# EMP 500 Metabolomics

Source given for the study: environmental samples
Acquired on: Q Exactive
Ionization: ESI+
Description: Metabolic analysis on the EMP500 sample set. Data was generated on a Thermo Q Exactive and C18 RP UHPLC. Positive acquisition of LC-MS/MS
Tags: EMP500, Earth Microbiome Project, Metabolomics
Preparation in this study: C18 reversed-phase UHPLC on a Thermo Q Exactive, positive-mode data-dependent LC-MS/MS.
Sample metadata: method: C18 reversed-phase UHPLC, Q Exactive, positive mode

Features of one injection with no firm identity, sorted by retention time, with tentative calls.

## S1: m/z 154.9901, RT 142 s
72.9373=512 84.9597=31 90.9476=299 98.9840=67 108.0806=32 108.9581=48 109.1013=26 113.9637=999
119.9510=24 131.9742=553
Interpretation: Reads as inorganic or metal-containing ion.

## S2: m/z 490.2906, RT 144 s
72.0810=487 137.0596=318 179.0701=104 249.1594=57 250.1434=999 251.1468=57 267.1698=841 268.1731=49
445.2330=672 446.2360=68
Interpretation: Tentative composition C26H40N3O6+.
Peak formulas, by exact mass: 72.0810 C4H10N+ | 137.0596 C8H9O2+ | 179.0701 C10H11O3+ | 249.1594 C14H21N2O2+ | 250.1434 C14H20NO3+ | 267.1698 C14H23N2O3+ | 445.2330 C24H33N2O6+ (C2H7N lost)

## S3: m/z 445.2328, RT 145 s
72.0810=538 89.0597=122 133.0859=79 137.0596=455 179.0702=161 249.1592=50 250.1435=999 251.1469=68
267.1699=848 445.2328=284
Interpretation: [M+H]+ of C24H32N2O6; best candidate, uncertain: JBIR-94, COc1cc(CCC(=O)NCCCCNC(=O)CCc2ccc(O)c(OC)c2)ccc1O. Class: Phenols.
Structure candidates for C24H32N2O6 [M+H]+, most likely first: JBIR-94, COc1cc(CCC(=O)NCCCCNC(=O)CCc2ccc(O)c(OC)c2)ccc1O, p=69% | not listed, p=31%
Peak formulas, by exact mass: 72.0810 C4H10N+ | 137.0596 C8H9O2+ | 179.0702 C10H11O3+ | 249.1592 C14H21N2O2+ | 250.1435 C14H20NO3+ | 267.1699 C14H23N2O3+ | 445.2328 C24H33N2O6+ (precursor)

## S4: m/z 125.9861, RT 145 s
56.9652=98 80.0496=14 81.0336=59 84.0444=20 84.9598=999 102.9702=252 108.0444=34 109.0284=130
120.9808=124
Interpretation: Likely calcium adduct ion: CaC3H4NO2+.

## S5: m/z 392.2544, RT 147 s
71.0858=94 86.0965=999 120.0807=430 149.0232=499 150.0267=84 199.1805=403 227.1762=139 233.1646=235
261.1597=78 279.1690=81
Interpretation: Tentatively Leu-Leu-Phe, CC(C)CC(N)C(=O)NC(CC(C)C)C(=O)NC(Cc1ccccc1)C(=O)O or a related isomer (C21H33N3O4, [M+H]+). Class: Polypeptides.
Structure candidates for C21H33N3O4 [M+H]+, most likely first: Leu-Leu-Phe, CC(C)CC(N)C(=O)NC(CC(C)C)C(=O)NC(Cc1ccccc1)C(=O)O, p=23% | Leu-Ile-Phe, CCC(C)C(NC(=O)C(N)CC(C)C)C(=O)NC(Cc1ccccc1)C(=O)O, p=10% | Ile-Leu-Phe, CCC(C)C(N)C(=O)NC(CC(C)C)C(=O)NC(Cc1ccccc1)C(=O)O, p=6% | Ile-Ile-Phe, CCC(C)C(N)C(=O)NC(C(=O)NC(Cc1ccccc1)C(=O)O)C(C)CC, p=6% | not listed, p=55%
Peak formulas, by exact mass: 71.0858 C5H11+ | 86.0965 C5H12N+ | 120.0807 C8H10N+ | 149.0232 C8H5O3+ | 199.1805 C11H23N2O+ | 227.1762 C12H23N2O2+ | 233.1646 C14H21N2O+ | 261.1597 C15H21N2O2+ | 279.1690 C15H23N2O3+

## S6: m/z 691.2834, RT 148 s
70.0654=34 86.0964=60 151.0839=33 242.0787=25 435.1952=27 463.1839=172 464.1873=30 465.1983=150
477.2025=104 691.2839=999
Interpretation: Tentative composition C35H44N2NaO11+. Another ion of the same compound would help confirm this.
Peak formulas, by exact mass: 70.0654 C4H8N+ | 86.0964 C5H12N+ | 151.0839 C6H12N2NaO+ | 242.0787 C12H13NNaO3+ | 465.1983 C24H30N2NaO6+ | 691.2839 C35H44N2NaO11+ (precursor)

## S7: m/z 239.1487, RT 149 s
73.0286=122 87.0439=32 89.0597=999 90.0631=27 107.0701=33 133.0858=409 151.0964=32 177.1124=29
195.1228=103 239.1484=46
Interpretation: [M+H]+ of C10H22O6, probably pentaethylene glycol, OCCOCCOCCOCCOCCO. Class: Organooxygen compounds.
Structure candidates for C10H22O6 [M+H]+, most likely first: pentaethylene glycol, OCCOCCOCCOCCOCCO, p=88% | not listed, p=12%
Peak formulas, by exact mass: 73.0286 C3H5O2+ | 89.0597 C4H9O2+ (piece *CCOCCO) | 133.0858 C6H13O3+ (piece *CCOCCOCCO) | 195.1228 C8H19O5+ (C2H4O lost) | 239.1484 C10H23O6+ (precursor)

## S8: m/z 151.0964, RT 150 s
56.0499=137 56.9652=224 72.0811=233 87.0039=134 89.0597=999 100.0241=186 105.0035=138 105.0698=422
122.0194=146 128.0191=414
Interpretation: C6H15O4+; most likely C6H14O4 as [M+H]+. No structure assigned. Some main peaks are unassigned, so the spectrum may be mixed.

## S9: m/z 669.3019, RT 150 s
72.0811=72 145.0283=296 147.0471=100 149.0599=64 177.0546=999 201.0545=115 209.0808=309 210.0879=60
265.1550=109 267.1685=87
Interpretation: Tentative composition C35H45N2O11+.
Peak formulas, by exact mass: 72.0811 C4H10N+ | 145.0283 C9H5O2+ | 149.0599 C9H9O2+ | 177.0546 C10H9O3+ | 201.0545 C12H9O3+ | 209.0808 C11H13O4+ | 265.1550 C14H21N2O3+

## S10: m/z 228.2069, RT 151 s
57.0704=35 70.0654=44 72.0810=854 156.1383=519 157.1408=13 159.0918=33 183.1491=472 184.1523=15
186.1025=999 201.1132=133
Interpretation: The ion is C12H26N3O+. A better scan would help confirm this.
Peak formulas, by exact mass: 70.0654 C4H8N+ | 72.0810 C4H10N+ | 156.1383 C9H18NO+ (C3H8N2 lost) | 183.1491 C10H19N2O+ (C2H7N lost)

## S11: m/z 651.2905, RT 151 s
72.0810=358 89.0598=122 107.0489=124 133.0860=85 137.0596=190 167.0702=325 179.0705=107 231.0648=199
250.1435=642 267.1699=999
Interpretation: Tentative composition C35H43N2O10+.
Peak formulas, by exact mass: 72.0810 C4H10N+ | 107.0489 C7H7O+ | 137.0596 C8H9O2+ | 167.0702 C9H11O3+ | 179.0705 C10H11O3+ | 231.0648 C13H11O4+ | 250.1435 C14H20NO3+ | 267.1699 C14H23N2O3+

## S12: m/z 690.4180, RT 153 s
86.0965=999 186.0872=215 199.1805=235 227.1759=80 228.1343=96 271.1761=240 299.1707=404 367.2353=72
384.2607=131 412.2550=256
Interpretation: Fragments with one fitting formula: 86.0965 C5H12N+. Possible markers: 86.0965 (leucine or isoleucine immonium). No confident formula. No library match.

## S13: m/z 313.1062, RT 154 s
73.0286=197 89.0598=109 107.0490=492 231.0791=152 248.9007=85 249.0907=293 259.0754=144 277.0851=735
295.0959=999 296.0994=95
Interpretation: C18H17O5+; most likely C18H16O5 as [M+H]+. No structure assigned.
Peak formulas, by exact mass: 73.0286 C3H5O2+ | 107.0490 C7H7O+ | 249.0907 C17H13O2+ (CH2O2 + H2O lost) | 259.0754 C18H11O2+ (3 H2O lost) | 277.0851 C18H13O3+ (2 H2O lost) | 295.0959 C18H15O4+ (H2O lost)

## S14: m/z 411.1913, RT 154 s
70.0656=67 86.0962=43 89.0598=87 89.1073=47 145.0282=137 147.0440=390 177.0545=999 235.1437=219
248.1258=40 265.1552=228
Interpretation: [M+H]+ of C23H26N2O5, probably COc1cc(C=CC(=O)NCCCCNC(=O)C=Cc2ccc(O)cc2)ccc1O. Class: Cinnamic acids and derivatives.
Structure candidates for C23H26N2O5 [M+H]+, most likely first: COc1cc(C=CC(=O)NCCCCNC(=O)C=Cc2ccc(O)cc2)ccc1O, p=71% | Coumaroyl feruloylputrescine, COc1cc(C=CC(=O)N(CCCCN)C(=O)C=Cc2ccc(O)cc2)ccc1O, p=4% | not listed, p=25%
Peak formulas, by exact mass: 70.0656 C4H8N+ | 86.0962 C5H12N+ | 89.1073 C4H13N2+ | 145.0282 C9H5O2+ | 147.0440 C9H7O2+ coumaroyl acylium | 177.0545 C10H9O3+ feruloyl acylium | 235.1437 C13H19N2O2+ (piece *NCCCCNC(=O)C=Cc1ccc(O)cc1) | 265.1552 C14H21N2O3+

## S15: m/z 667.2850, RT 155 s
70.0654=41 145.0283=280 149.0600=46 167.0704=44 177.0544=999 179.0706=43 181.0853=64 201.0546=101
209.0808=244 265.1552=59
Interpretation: Tentative composition C35H43N2O11+.
Peak formulas, by exact mass: 70.0654 C4H8N+ | 145.0283 C9H5O2+ | 149.0600 C9H9O2+ | 167.0704 C9H11O3+ | 177.0544 C10H9O3+ | 179.0706 C10H11O3+ | 181.0853 C10H13O3+ | 201.0546 C12H9O3+ | 209.0808 C11H13O4+ | 265.1552 C14H21N2O3+

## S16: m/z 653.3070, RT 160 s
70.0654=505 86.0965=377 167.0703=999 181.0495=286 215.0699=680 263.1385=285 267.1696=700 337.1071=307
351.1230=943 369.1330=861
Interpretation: Fragments with one fitting formula: 86.0965 C5H12N+, 70.0654 C4H8N+. Possible markers: 86.0965 (leucine or isoleucine immonium), 70.0654 (proline immonium). No confident formula. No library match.

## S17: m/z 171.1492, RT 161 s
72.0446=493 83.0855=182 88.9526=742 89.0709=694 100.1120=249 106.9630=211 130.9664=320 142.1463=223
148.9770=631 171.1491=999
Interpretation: C9H19N2O+; most likely C9H18N2O as [M+H]+. No structure assigned.

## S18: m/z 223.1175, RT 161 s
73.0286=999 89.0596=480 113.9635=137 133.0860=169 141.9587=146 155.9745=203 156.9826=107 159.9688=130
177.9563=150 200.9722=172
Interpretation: [M+H]+ of C9H18O6; best candidate, uncertain: 2-[2-[2-(2-hydroxyethoxy)ethoxy]ethoxy]ethyl formate, O=COCCOCCOCCOCCO. Class: Carboxylic acids and derivatives.
Structure candidates for C9H18O6 [M+H]+, most likely first: 2-[2-[2-(2-hydroxyethoxy)ethoxy]ethoxy]ethyl formate, O=COCCOCCOCCOCCO, p=51% | not listed, p=49%
Peak formulas, by exact mass: 73.0286 C3H5O2+ | 89.0596 C4H9O2+ | 133.0860 C6H13O3+ (C3H6O3 lost)

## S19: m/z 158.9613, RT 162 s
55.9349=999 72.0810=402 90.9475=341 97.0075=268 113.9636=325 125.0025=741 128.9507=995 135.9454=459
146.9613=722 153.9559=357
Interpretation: Reads as inorganic or metal-containing ion.

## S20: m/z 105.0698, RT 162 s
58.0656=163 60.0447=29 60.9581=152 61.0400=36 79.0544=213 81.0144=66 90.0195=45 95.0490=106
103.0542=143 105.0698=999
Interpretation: Tentative composition C8H9+.

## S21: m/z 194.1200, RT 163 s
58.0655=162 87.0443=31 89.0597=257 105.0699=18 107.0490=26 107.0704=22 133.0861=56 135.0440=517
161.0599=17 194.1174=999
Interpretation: C11H16NO2+; most likely C11H15NO2 as [M+H]+. No structure assigned.
Structure candidates for C11H15NO2 [M+H]+, most likely first: Butyl 4-aminobenzoate, CCCCOC(=O)c1ccc(N)cc1, p=20% | pentyl pyridine-4-carboxylate, CCCCCOC(=O)c1ccncc1, p=4% | not listed, p=76%
Peak formulas, by exact mass: 58.0655 C3H8N+ | 87.0443 C4H7O2+ | 107.0490 C7H7O+ (C4H9NO lost) | 135.0440 C8H7O2+ (C3H9N lost) | 194.1174 C11H16NO2+ (precursor)

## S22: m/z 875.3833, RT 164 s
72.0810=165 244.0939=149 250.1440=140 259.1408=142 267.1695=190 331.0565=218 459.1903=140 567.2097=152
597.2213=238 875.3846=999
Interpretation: Fragments with one fitting formula: 72.0810 C4H10N+. No confident formula. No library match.

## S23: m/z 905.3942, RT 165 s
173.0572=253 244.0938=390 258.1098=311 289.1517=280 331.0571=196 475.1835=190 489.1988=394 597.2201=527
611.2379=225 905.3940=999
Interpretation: No confident formula. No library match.

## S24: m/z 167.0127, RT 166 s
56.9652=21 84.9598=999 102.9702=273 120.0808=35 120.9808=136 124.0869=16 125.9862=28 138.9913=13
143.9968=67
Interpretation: Reads as inorganic or metal-containing ion.

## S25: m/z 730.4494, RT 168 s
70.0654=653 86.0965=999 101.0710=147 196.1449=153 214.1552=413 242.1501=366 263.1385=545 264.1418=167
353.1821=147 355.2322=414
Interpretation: Fragments with one fitting formula: 101.0710 C4H9N2O+, 86.0965 C5H12N+, 70.0654 C4H8N+. Possible markers: 86.0965 (leucine or isoleucine immonium), 70.0654 (proline immonium). No confident formula. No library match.

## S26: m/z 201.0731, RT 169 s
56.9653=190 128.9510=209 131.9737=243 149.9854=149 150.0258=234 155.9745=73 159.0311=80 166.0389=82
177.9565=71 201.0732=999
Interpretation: Reads as inorganic or metal-containing ion. A better scan would help confirm this.

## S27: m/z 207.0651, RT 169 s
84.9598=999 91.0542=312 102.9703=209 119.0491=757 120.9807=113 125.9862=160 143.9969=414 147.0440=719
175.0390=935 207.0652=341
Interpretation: The ion is C11H11O4+. Class: Cinnamic acids and derivatives.
Peak formulas, by exact mass: 91.0542 C7H7+ | 119.0491 C8H7O+ (C3H4O3 lost) | 147.0440 C9H7O2+ (C2H4O2 lost) | 175.0390 C10H7O3+ (CH4O lost) | 207.0652 C11H11O4+ (precursor)

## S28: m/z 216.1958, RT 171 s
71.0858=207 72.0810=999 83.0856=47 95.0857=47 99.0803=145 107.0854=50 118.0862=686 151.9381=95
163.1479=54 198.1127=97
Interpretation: C12H26NO2+; most likely C12H25NO2 as [M+H]+. No structure assigned. Class: Carboxylic acids and derivatives.
Structure candidates for C12H25NO2 [M+H]+, most likely first: 2-(heptan-2-ylamino)-3-methylbutanoic acid, CCCCCC(C)NC(C(=O)O)C(C)C, p=48% | 2-(heptan-2-ylamino)pentanoic acid, CCCCCC(C)NC(CCC)C(=O)O, p=7% | not listed, p=45%
Peak formulas, by exact mass: 71.0858 C5H11+ | 72.0810 C4H10N+ | 83.0856 C6H11+ | 95.0857 C7H11+ | 99.0803 C6H11O+ | 107.0854 C8H11+ | 118.0862 C5H12NO2+ (C7H14 lost) | 163.1479 C12H19+ (2 H2O + NH3 lost)

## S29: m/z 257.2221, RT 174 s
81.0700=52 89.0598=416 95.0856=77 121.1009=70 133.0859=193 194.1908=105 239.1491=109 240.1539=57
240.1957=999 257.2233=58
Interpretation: Tentative composition C14H29N2O2+.
Peak formulas, by exact mass: 81.0700 C6H9+ | 95.0856 C7H11+ | 121.1009 C9H13+ | 194.1908 C13H24N+ (CH5NO2 lost) | 240.1957 C14H26NO2+ (NH3 lost) | 257.2233 C14H29N2O2+ (precursor)

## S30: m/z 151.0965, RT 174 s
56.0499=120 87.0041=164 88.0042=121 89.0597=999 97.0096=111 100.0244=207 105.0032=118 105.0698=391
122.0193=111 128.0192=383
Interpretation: C6H15O4+; most likely C6H14O4 as [M+H]+. No structure assigned. Some main peaks are unassigned, so the spectrum may be mixed.
